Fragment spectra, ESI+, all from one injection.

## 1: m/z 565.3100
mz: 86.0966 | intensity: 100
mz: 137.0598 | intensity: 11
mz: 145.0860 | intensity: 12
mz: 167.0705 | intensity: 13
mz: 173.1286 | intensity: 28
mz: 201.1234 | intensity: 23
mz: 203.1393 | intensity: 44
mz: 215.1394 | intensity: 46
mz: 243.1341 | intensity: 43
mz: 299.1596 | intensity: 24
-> Fragments with one fitting formula: 86.0966 C5H12N+. tR 2.2 min.

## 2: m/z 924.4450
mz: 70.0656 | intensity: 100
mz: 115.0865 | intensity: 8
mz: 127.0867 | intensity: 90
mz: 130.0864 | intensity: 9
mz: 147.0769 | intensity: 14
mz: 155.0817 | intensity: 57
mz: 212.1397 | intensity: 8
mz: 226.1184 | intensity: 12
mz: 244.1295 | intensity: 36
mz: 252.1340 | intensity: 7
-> Fragments with one fitting formula: 155.0817 C7H11N2O2+, 115.0865 C5H11N2O+, 70.0656 C4H8N+. tR 1.7 min.

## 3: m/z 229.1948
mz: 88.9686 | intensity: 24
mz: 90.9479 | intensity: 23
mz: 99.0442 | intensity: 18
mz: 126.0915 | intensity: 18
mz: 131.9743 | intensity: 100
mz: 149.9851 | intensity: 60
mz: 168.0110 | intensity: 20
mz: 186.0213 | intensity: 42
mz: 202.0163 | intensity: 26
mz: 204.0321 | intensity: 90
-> Ion formula C17H25+; adduct and structure open. A better scan would help confirm this. Some main peaks are unassigned, so the spectrum may be mixed. tR 0.5 min.

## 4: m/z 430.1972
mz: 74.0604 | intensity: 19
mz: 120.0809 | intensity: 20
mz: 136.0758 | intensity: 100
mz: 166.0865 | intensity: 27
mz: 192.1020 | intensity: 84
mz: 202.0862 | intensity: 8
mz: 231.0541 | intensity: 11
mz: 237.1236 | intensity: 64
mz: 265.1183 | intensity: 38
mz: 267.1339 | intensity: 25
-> Main product ions: 265.1183 C13H17N2O4+, 237.1236 C12H17N2O3+, 192.1020 C11H14NO2+, 136.0758 C8H10NO+. [M+H]+ of C22H27N3O6; probably Tyr-Thr-Phe, CC(O)C(NC(=O)C(N)Cc1ccc(O)cc1)C(=O)NC(Cc1ccccc1)C(=O)O or a near isomer. tR 2.3 min.
Ranked candidates for C22H27N3O6 [M+H]+: Tyr-Thr-Phe, CC(O)C(NC(=O)C(N)Cc1ccc(O)cc1)C(=O)NC(Cc1ccccc1)C(=O)O 75%; none of these 25%

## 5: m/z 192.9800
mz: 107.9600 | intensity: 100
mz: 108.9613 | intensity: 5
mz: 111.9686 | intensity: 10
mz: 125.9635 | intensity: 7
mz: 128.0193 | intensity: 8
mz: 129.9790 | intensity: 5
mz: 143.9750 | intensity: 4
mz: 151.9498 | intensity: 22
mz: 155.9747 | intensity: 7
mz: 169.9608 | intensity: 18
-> Reads as inorganic or metal-containing ion. tR 7.9 min.

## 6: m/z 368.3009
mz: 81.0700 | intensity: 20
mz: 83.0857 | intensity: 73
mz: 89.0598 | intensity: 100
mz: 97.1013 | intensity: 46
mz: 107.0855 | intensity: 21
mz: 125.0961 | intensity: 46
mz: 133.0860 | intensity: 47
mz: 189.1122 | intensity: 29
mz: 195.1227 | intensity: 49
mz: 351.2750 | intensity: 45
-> Neutral losses: NH3 to 351.2750. Fragments: 351.2750 C18H39O6+, 195.1227 C8H19O5+, 189.1122 C9H17O4+, 97.1013 C7H13+, 89.0598 C4H9O2+, 83.0857 C6H11+. Tentative composition C18H42NO6+. tR 3.7 min.

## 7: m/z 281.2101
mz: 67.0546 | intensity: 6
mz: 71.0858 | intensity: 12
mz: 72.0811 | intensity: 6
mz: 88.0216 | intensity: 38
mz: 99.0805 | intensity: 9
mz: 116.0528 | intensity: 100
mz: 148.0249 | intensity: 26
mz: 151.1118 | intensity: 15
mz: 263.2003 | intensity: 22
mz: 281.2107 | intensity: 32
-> Neutral losses: H2O to 263.2003. Fragments: 263.2003 C17H27O2+, 151.1118 C10H15O+, 99.0805 C6H11O+, 71.0858 C5H11+, 67.0546 C5H7+. C17H29O3+; most likely C17H28O3 as [M+H]+. No structure assigned. Some main peaks are unassigned, so the spectrum may be mixed. tR 4.9 min.

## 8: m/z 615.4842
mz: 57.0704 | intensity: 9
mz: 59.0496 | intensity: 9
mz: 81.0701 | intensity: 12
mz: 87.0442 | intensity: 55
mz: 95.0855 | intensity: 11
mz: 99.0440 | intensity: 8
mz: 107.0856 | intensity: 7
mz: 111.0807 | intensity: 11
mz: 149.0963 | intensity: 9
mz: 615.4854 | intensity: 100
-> Fragments with one fitting formula: 149.0963 C10H13O+, 111.0807 C7H11O+, 107.0856 C8H11+, 95.0855 C7H11+, 87.0442 C4H7O2+, 81.0701 C6H9+, 59.0496 C3H7O+, 57.0704 C4H9+. Ranked ion formulas (unconfirmed): C35H67O8+ (92% of fragment height); C36H63N4O4+ (100% of fragment height). If right, neutral C35H66O8, [M+H]+. tR 6.4 min.

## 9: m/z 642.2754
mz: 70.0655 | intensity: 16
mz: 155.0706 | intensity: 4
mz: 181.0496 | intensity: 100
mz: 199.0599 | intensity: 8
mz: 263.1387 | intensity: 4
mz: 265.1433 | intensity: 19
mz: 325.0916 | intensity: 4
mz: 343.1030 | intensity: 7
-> Assigned ions: 265.1433 C15H21O4+, 181.0496 C9H9O4+. Tentatively COc1cc(C(=O)OCC2OC(OC3CC4(C)COC(C)(C3)C4(O)C=CC(C)=CC(=O)O)C(O)C(O)C2O)cc(OC)c1O or a related isomer (C30H40O14, [M+NH4]+). tR 2.9 min.
Ranked candidates for C30H40O14 [M+NH4]+: COc1cc(C(=O)OCC2OC(OC3CC4(C)COC(C)(C3)C4(O)C=CC(C)=CC(=O)O)C(O)C(O)C2O)cc(OC)c1O 56%; none of these 44%

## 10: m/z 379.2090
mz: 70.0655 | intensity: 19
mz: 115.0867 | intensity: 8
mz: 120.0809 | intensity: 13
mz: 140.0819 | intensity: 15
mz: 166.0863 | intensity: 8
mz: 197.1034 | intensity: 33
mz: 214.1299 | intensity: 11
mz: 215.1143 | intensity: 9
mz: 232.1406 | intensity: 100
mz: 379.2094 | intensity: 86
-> [M+H]+ of C17H26N6O4; probably Gly-Arg-Phe, NCC(=O)NC(CCCN=C(N)N)C(=O)NC(Cc1ccccc1)C(=O)O or a near isomer. Likely class: Polypeptides. tR 1.8 min.
Ranked candidates for C17H26N6O4 [M+H]+: Gly-Arg-Phe, NCC(=O)NC(CCCN=C(N)N)C(=O)NC(Cc1ccccc1)C(=O)O 72%; none of these 28%

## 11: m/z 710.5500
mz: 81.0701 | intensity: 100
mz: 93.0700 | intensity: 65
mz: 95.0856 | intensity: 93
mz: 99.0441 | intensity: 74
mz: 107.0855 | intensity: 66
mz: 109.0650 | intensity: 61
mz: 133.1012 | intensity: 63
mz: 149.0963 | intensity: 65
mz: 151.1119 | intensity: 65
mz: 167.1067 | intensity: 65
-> Fragments with one fitting formula: 109.0650 C7H9O+, 107.0855 C8H11+, 95.0856 C7H11+, 93.0700 C7H9+, 81.0701 C6H9+. Ranked ion formulas (unconfirmed): C48H72NO3+ (100% of fragment height). tR 6.9 min.

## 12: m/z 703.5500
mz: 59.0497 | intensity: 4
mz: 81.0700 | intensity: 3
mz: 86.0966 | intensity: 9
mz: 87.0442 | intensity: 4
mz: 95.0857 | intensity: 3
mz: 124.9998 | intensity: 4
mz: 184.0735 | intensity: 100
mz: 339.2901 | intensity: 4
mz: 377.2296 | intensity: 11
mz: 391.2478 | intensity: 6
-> Tentative composition C39H77NO7P+. What was isolated is the M+1 isotope of that ion. tR 7.5 min.

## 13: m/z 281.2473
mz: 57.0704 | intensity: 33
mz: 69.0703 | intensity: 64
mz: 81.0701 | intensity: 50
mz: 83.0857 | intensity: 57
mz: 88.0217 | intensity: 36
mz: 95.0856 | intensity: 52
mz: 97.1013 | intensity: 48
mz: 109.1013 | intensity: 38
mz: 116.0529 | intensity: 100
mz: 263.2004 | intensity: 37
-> Ion formula C18H33O2+; adduct and structure open. tR 5.0 min.

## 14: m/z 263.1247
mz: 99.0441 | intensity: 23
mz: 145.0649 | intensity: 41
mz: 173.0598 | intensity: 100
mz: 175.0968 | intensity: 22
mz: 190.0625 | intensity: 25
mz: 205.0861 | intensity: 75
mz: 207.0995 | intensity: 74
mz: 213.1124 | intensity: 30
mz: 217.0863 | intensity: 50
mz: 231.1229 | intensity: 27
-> Tentative composition C13H20NaO4+. Another ion of the same compound would help confirm this. tR 2.3 min.

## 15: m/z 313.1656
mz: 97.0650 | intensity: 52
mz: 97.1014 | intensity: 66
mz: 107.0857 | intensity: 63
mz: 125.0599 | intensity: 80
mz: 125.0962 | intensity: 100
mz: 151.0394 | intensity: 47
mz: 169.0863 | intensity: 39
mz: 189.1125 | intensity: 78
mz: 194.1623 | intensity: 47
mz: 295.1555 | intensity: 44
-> Neutral losses: H2O to 295.1555. Tentative composition C16H25O6+. tR 3.3 min.

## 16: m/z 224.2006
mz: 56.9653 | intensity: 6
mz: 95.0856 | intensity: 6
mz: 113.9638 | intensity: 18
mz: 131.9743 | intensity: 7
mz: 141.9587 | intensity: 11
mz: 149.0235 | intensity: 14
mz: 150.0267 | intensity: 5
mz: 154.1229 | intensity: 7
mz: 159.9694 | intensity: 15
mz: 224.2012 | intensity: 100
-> Tentative composition C14H26NO+. This spectrum alone may not be enough to confirm it. tR 4.5 min.

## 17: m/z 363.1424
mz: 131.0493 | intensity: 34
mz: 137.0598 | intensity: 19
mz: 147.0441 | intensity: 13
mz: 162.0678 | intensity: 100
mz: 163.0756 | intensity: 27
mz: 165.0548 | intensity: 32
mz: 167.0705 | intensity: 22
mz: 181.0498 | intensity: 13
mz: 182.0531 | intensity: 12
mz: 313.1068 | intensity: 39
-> Tentative composition C19H23O7+. A better scan would help confirm this. tR 2.5 min.

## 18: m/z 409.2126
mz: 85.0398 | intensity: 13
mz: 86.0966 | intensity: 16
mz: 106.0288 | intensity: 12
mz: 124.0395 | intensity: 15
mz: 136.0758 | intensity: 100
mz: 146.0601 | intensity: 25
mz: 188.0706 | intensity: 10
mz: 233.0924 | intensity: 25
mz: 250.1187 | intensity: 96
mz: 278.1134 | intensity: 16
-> Fragments with one fitting formula: 86.0966 C5H12N+, 85.0398 C3H5N2O+. Ranked ion formulas (unconfirmed): C24H29N2O4+ (85% of fragment height). If right, neutral C24H28N2O4, [M+H]+. tR 2.0 min.

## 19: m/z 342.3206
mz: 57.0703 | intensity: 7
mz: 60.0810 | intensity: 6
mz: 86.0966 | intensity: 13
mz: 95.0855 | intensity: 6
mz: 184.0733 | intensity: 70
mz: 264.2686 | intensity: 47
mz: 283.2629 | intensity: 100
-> Fragments with one fitting formula: 95.0855 C7H11+, 86.0966 C5H12N+, 60.0810 C3H10N+, 57.0703 C4H9+. tR 7.7 min.

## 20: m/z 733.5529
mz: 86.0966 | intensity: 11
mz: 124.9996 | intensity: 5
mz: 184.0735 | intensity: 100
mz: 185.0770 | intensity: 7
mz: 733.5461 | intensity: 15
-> Fragments: 184.0735 C5H15NO4P+, 124.9996 C2H6O4P+, 86.0966 C5H12N+. Tentative composition C39H78N2O8P+. tR 6.2 min.

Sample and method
Source: Homo sapiens
Mass spectrometer: Q Exactive
Run details: extract: ethanol-water (9:1); clinical group: healthy; material: oral cavity; method: C18 positive ESI, Q Exactive
Title: Amerindians UrbanizationGradient
Accession: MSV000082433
